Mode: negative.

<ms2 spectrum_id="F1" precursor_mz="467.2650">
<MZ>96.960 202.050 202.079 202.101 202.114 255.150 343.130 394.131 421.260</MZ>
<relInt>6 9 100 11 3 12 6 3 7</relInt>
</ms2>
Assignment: Best ion formula, uncertain: C25H39O8-. Elutes at 952 s. Collision energy 25.

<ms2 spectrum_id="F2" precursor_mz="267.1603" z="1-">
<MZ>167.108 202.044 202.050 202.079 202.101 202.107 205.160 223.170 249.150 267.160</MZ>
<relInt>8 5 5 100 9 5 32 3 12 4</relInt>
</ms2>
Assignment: Neutral losses: H2O to 249.150. Ion C15H23O4-, likely [M-H]- of C15H24O4; structure open. Much of the strong signal is not assigned to this ion. Elutes at 964 s. Collision energy 25.

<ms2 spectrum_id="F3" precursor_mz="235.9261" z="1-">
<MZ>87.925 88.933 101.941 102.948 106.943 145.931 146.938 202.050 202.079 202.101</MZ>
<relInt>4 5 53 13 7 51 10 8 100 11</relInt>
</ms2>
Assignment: Reads as inorganic or metal-containing ion. Elutes at 950 s. Collision energy 25.

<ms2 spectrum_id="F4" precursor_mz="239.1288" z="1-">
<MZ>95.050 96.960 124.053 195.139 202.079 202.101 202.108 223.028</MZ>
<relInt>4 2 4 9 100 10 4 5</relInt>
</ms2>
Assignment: Best ion formula, uncertain: C13H19O4-. Much of the strong signal is not assigned to this ion. Elutes at 922 s. Collision energy 25.

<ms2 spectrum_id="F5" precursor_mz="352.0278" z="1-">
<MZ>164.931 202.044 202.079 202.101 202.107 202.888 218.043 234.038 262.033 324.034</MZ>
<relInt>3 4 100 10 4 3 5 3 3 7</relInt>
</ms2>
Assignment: Formula candidates: C18H10NO5S- 0.22. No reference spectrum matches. Elutes at 950 s. Collision energy 25.

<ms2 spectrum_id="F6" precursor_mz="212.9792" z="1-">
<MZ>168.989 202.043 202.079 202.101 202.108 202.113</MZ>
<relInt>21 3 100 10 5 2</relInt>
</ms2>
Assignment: Neutral losses: CO2 to 168.989. Ion formula C4F7O2-; adduct and structure open. Much of the strong signal is not assigned to this ion. Elutes at 996 s. Collision energy 25.

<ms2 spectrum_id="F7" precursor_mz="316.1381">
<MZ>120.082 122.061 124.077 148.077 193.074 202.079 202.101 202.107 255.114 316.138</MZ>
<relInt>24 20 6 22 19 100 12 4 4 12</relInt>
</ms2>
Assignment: Formula candidates: C18H22NO2S- 0.82. The first would be C18H23NO2S as [M-H]-. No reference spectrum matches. Elutes at 922 s. Collision energy 25.

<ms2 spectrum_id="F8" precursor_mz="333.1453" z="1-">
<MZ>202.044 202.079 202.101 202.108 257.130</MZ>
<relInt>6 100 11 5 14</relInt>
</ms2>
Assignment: Formula candidates: C17H21N2O5- 0.80. The first would be C17H22N2O5 as [M-H]-. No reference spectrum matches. Elutes at 925 s. Collision energy 25.

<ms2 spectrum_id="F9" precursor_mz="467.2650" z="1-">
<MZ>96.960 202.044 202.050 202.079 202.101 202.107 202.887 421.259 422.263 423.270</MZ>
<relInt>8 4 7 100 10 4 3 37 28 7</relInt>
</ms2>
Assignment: Neutral losses: CH2O2 to 421.259. Best ion formula, uncertain: C25H39O8-. Elutes at 918 s. Collision energy 25.

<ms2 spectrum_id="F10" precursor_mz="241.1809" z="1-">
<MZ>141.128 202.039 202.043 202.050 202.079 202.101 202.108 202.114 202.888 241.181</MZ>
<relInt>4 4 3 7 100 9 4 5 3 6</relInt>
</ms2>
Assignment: Best ion formula, uncertain: C14H25O3-. This ion alone may not settle the call. Much of the strong signal is not assigned to this ion. Elutes at 967 s. Collision energy 25.

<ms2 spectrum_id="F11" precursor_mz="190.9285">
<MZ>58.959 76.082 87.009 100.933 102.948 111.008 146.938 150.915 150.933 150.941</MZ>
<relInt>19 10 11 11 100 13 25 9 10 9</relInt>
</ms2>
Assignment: Reads as inorganic or metal-containing ion. Elutes at 952 s. Collision energy 25.

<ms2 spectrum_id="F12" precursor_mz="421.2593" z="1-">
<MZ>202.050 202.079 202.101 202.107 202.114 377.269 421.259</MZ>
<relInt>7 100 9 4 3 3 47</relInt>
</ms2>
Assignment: Formula candidates: C24H37O6- 0.94. The first would be C24H38O6 as [M-H]-. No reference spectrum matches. Elutes at 966 s. Collision energy 25.

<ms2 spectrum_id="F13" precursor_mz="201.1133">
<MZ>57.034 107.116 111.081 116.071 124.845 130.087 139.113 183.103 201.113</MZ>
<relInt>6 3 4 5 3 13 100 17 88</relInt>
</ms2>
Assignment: Neutral losses: H2O to 183.103. Best ion formula, uncertain: C10H17O4-. This spectrum alone may not be enough to confirm it. Elutes at 958 s. Collision energy 25.
Structure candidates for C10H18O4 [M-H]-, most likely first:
- Sebacic acid, O=C(O)CCCCCCCCC(=O)O, p=0.24
- 3,4-dimethyloctanedioic acid, CC(CCCC(=O)O)C(C)CC(=O)O, p=0.06
- something else, p=0.70

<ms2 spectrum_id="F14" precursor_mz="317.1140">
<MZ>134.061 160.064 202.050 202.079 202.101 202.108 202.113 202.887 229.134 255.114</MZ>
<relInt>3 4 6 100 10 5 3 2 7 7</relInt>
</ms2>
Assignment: Formula candidates: C16H17N2O5- 0.71. The first would be C16H18N2O5 as [M-H]-. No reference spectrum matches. Elutes at 944 s. Collision energy 25.

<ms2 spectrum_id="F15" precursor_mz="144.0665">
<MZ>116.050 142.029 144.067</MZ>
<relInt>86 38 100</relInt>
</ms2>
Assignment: Best ion formula, uncertain: C6H10NO3-. A better scan would help confirm this. The spectrum may be mixed. Elutes at 929 s. Collision energy 25.

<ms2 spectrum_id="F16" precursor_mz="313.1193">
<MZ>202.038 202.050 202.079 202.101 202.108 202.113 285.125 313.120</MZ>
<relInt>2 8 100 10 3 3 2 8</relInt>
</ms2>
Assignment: Formula candidates: C17H17N2O4- 0.88. The first would be C17H18N2O4 as [M-H]-. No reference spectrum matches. Elutes at 923 s. Collision energy 25.

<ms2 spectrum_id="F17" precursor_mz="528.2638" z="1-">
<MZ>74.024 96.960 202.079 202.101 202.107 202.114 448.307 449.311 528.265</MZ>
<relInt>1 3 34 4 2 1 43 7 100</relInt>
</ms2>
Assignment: Ion C26H42NO8S-, likely [M-H]- of C26H43NO8S; structure open. Elutes at 986 s. Collision energy 25.

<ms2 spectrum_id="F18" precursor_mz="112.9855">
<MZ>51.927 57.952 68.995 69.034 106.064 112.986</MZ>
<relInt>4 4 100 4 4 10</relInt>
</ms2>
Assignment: Neutral losses: CO2 to 68.995. Tentatively Trifluoroacetic acid, O=C(O)C(F)(F)F or a related isomer (C2HF3O2, [M-H]-). Likely class: Carboxylic acids and derivatives. Elutes at 968 s. Collision energy 25.
Structure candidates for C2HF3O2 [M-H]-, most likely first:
- Trifluoroacetic acid, O=C(O)C(F)(F)F, p=0.48
- something else, p=0.52

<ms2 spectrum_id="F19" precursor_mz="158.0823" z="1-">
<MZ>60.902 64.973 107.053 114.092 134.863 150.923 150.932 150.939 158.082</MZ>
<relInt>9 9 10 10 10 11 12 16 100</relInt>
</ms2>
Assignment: Neutral losses: CO2 to 114.092. Best ion formula, uncertain: C7H12NO3-. Elutes at 960 s. Collision energy 25.

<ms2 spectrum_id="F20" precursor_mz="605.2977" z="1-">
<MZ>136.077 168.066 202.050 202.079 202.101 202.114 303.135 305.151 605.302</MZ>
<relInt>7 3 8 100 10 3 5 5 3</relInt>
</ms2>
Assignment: Formula: undetermined. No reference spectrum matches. Elutes at 986 s. Collision energy 25.

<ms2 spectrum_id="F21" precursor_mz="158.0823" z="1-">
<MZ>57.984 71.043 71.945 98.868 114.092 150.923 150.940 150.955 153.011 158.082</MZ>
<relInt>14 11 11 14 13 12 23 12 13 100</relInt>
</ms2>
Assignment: Neutral losses: CO2 to 114.092. Best ion formula, uncertain: C7H12NO3-. Elutes at 911 s. Collision energy 25.

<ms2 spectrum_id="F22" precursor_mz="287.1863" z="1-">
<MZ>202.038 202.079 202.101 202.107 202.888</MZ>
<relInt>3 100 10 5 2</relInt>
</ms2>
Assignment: Best ion formula, uncertain: C15H27O5-. Much of the strong signal is not assigned to this ion. Elutes at 967 s. Collision energy 25.

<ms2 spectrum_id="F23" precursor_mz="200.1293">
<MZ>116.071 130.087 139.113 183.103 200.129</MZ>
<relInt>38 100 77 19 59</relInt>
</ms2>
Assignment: Neutral losses: NH3 to 183.103. Ion C10H18NO3-, likely [M-H]- of C10H19NO3; structure open. Likely class: Carboxylic acids and derivatives. Elutes at 956 s. Collision energy 25.
Structure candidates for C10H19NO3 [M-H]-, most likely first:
- C4:0 N-Acyl Leucine, CCCC(=O)NC(CC(C)C)C(=O)O, p=0.13
- something else, p=0.87

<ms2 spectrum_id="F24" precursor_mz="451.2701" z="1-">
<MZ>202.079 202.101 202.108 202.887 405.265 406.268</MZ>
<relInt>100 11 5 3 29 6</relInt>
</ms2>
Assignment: Best ion formula, uncertain: C25H39O7-. Likely class: Steroids and steroid derivatives. Elutes at 987 s. Collision energy 25.

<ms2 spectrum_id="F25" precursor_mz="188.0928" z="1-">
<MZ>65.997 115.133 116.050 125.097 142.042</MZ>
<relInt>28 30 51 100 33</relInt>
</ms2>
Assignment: Ion formula C8H14NO4-; adduct and structure open. Elutes at 967 s. Collision energy 25.

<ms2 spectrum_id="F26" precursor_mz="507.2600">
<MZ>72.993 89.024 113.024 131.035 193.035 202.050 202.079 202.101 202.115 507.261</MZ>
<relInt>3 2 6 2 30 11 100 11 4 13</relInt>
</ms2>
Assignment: Best ion formula, uncertain: C27H39O9-. This ion alone may not settle the call. Elutes at 990 s. Collision energy 25.

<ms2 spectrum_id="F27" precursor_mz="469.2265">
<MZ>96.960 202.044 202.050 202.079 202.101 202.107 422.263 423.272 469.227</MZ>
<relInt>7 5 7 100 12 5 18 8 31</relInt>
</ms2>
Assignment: Likely magnesium adduct ion: MgC18H36N3O8Na-. Elutes at 919 s. Collision energy 25.

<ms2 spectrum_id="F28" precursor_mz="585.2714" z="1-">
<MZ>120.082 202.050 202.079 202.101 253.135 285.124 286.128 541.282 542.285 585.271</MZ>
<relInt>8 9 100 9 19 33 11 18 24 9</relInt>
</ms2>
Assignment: Formula: undetermined. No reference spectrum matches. Elutes at 964 s. Collision energy 25.

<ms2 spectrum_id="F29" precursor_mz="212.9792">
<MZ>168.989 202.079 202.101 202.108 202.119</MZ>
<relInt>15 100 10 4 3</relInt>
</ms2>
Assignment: Neutral losses: CO2 to 168.989. Ion formula C4F7O2-; adduct and structure open. Much of the strong signal is not assigned to this ion. Elutes at 968 s. Collision energy 25.

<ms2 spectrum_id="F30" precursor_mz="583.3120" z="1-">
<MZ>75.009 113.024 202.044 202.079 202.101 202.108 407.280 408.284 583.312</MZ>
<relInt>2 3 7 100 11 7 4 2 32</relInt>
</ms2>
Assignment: Best ion formula, uncertain: C30H47O11-. Elutes at 998 s. Collision energy 25.
Structure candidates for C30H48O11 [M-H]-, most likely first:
- Cholic acid glucuronide, CC(CCC(=O)O)C1CCC2C3C(O)CC4CC(OC5OC(C(=O)O)C(O)C(O)C5O)CCC4(C)C3CC(O)C12C, p=0.04
- choloyl-24-O-(beta-glucuronate), CC(CCC(=O)OC1OC(C(=O)O)C(O)C(O)C1O)C1CCC2C3C(O)CC4CC(O)CCC4(C)C3CC(O)C12C, p=0.04
- hyocholoyl-24-O-(beta-glucuronate), CC(CCC(=O)OC1OC(C(=O)O)C(O)C(O)C1O)C1CCC2C3C(O)C(O)C4CC(O)CCC4(C)C3CCC12C, p=0.04
- something else, p=0.88

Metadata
Organism: Homo sapiens
Mass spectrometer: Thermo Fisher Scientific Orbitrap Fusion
Material: infant stool
Extract: methanol
Clinical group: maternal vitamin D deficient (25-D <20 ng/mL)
This injection: chromatography: Reversed phase; Phenomenex Luna C18 (100 mm x 1 mm, 3-micron, 100 angstrom Pore); vitamin d status: Low; sample source: Infant Stool MS Ionization
Data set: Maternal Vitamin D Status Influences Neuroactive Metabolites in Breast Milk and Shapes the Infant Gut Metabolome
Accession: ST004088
